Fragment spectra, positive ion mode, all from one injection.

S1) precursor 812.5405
60.0813 16
67.0545 12
69.0700 10
71.0733 18
71.0855 15
81.0701 10
86.0964 431 "C5H12N+"
95.0854 23
97.1008 11
109.1010 16
124.9996 61 "C2H6O4P+"
146.9816 224
159.1846 10
184.0731 999 "C5H15NO4P+"
185.0762 11
207.9989 17
260.0443 10
629.4710 115
725.8507 12
753.4590 21
What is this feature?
Likely formula C44H78NO10P ([M+H]+, ion C44H79NO10P+). Class: Glycerophospholipids. Elutes at 8.2 min.

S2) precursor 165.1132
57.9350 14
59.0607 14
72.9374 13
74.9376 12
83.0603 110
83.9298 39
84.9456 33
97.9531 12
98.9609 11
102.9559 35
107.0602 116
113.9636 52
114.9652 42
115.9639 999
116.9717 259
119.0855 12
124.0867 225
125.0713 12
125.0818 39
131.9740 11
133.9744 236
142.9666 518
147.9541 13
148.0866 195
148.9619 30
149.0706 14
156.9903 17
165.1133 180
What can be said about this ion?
Ion formula C8H13N4+; adduct and structure open. This scan alone may not settle the call. Some main peaks are unassigned, so the spectrum may be mixed. Elutes at 7.9 min.

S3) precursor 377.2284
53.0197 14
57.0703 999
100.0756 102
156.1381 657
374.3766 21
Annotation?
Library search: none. Formula: undetermined. By mass alone: 156.1381 C9H18NO+, 100.0756 C5H10NO+, 57.0703 C4H9+. Elutes at 8.1 min.

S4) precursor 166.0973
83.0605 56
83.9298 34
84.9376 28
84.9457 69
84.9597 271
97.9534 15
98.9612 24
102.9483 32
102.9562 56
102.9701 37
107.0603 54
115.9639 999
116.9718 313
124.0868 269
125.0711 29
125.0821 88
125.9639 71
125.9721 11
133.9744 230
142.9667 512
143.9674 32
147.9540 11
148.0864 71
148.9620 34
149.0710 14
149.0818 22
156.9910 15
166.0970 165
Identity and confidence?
Ion formula probably C8H12N3O+. This scan alone may not settle the call. Some main peaks are unassigned, so the spectrum may be mixed. Elutes at 8.0 min.

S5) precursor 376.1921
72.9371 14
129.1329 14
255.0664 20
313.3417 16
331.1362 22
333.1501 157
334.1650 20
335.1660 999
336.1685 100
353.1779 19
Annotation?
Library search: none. Ranked ion formulas (unconfirmed): C21H30NO3S+ (58% of fragment height). Elutes at 7.9 min.

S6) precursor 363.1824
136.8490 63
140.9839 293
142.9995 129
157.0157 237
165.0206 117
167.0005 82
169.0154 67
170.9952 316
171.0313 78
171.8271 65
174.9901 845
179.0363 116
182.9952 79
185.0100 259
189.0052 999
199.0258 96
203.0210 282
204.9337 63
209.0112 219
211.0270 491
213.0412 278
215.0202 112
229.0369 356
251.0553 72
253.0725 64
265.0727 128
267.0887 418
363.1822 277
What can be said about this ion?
Reads as metal adduct ion. Elutes at 8.1 min.

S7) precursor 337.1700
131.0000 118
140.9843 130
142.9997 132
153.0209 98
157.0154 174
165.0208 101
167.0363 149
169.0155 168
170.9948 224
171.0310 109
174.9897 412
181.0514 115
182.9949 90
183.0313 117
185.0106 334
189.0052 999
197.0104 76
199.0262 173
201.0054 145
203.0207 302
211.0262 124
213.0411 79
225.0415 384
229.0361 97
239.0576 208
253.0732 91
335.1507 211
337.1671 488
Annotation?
Likely nickel adduct ion: NiC15H35O2S+. Elutes at 7.9 min.

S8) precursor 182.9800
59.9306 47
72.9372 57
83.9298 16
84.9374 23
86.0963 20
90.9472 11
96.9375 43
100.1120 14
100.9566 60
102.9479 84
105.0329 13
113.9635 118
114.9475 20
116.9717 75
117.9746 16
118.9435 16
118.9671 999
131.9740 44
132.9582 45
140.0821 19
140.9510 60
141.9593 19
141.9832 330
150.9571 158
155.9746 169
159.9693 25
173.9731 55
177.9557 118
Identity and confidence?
Reads as inorganic or metal-containing ion. Elutes at 8.2 min.

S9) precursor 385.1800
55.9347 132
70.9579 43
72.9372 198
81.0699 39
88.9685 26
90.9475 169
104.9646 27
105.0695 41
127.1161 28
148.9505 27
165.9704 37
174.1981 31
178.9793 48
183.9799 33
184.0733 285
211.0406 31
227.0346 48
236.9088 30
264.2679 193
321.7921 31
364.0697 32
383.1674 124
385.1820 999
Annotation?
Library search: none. Formula: undetermined. By mass alone: 105.0695 C8H9+, 81.0699 C6H9+. Elutes at 7.9 min.

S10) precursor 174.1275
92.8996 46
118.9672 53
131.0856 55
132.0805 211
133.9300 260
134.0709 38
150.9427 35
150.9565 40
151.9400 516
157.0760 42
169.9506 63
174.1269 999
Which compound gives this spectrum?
Ion formula C12H16N+; adduct and structure open. This scan alone may not settle the call. Elutes at 8.1 min.

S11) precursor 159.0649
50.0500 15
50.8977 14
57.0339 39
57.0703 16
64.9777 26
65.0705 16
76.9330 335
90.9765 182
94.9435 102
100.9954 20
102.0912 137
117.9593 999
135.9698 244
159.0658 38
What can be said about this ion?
Reads as inorganic or metal-containing ion. This scan alone may not settle the call. Elutes at 8.2 min.

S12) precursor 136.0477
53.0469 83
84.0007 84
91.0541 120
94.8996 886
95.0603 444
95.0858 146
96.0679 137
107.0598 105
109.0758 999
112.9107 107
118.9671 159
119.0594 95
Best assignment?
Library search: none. Formula: undetermined. Elutes at 8.1 min.

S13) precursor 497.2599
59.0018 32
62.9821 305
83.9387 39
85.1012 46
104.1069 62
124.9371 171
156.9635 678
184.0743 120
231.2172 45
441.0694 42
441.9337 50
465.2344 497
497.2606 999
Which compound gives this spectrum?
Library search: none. Formula: undetermined. Neutral losses: CH4O to 465.2344. By mass alone: 104.1069 C5H14NO+, 85.1012 C6H13+. Elutes at 8.2 min.

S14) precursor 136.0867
53.0574 36
54.9473 67
58.0002 32
70.9419 56
94.0651 45 "C6H8N+ (loss of CH2N2)"
94.8998 315
95.0602 222 "C5H7N2+ (loss of C2H3N)"
96.0680 94
109.0107 49
109.0756 551 "C6H9N2+ (loss of HCN)"
111.9680 44
118.9677 63
136.0864 999 "precursor"
Best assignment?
Ion formula C7H10N3+; adduct and structure open. This scan alone may not settle the call. Elutes at 8.0 min.

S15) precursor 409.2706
55.0547 20
57.0338 78 "C3H5O+"
57.0703 84 "C4H9+"
60.9758 14
67.0543 20
69.0701 108 "C5H9+"
71.0857 71 "C5H11+"
75.0440 16
81.0697 33
83.0855 92 "C6H11+"
85.1013 32
95.0853 25
97.1009 117 "C7H13+"
109.1011 17
111.0795 14
111.1169 27
112.9997 646 "CH6O4P+"
125.1318 20
169.0259 999 "C4H10O5P+"
291.3107 16
369.2105 71
Identity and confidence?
Likely formula C20H41O6P ([M+H]+, ion C20H42O6P+). Elutes at 8.0 min.
Candidates for C20H41O6P [M+H]+, with the chance of each: CCCCCCCCCCCCCCCC1OCC(COP(=O)(O)OC)O1 (in silico) 0.19; other 0.81

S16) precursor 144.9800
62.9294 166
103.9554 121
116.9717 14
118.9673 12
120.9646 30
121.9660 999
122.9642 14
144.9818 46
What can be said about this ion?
Reads as inorganic or metal-containing ion. This scan alone may not settle the call. Elutes at 8.1 min.

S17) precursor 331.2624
67.0545 136 "C5H7+"
79.0542 90 "C6H7+"
81.0699 247 "C6H9+"
91.0541 95 "C7H7+"
93.0698 147 "C7H9+"
95.0854 249 "C7H11+"
105.0697 110 "C8H9+"
107.0853 121 "C8H11+"
109.1010 158 "C8H13+"
119.0854 165 "C9H11+"
121.1011 199 "C9H13+"
123.1166 98 "C9H15+"
131.0850 66 "C10H11+"
133.1009 189 "C10H13+ (loss of C12H22O2)"
135.1166 157 "C10H15+ (loss of C12H20O2)"
145.1010 80 "C11H13+ (loss of C11H22O2)"
147.1166 149 "C11H15+ (loss of C11H20O2)"
149.1323 87 "C11H17+ (loss of C11H18O2)"
159.1170 52 "C12H15+ (loss of C10H20O2)"
161.1323 165 "C12H17+ (loss of C10H18O2)"
175.1479 126 "C13H19+ (loss of C9H16O2)"
189.1637 99 "C14H21+ (loss of C8H14O2)"
203.1796 79 "C15H23+ (loss of C7H12O2)"
221.1536 53 "C14H21O2+ (loss of C8H14)"
235.1690 51 "C15H23O2+ (loss of C7H12)"
249.1848 54 "C16H25O2+ (loss of C6H10)"
261.1837 51 "C17H25O2+ (loss of C5H10)"
331.2625 999 "precursor"
Identity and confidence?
Tentatively the lipid FA 22:4;O (C22H36O3, [M+H-H2O]+). Elutes at 7.9 min.

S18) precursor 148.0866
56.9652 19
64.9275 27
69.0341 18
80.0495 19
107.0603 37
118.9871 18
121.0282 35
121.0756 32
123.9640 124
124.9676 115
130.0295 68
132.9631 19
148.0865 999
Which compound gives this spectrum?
Ion formula probably C8H10N3+. Elutes at 8.0 min.

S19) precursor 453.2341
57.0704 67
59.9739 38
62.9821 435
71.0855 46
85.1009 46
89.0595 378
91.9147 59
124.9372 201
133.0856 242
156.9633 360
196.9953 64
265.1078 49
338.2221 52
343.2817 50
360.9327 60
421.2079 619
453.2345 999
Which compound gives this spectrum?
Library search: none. Formula: undetermined. Neutral losses: CH4O to 421.2079. By mass alone: 133.0856 C6H13O3+, 89.0595 C4H9O2+, 85.1009 C6H13+, 71.0855 C5H11+, 57.0704 C4H9+. Elutes at 7.9 min.

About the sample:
Species: Mus musculus
Mass spectrometer: Q Exactive
Preparation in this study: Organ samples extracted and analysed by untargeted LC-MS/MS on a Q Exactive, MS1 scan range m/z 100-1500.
Material: lung
Sex: female
Project: ABX 3D Mouse Plates 22-28
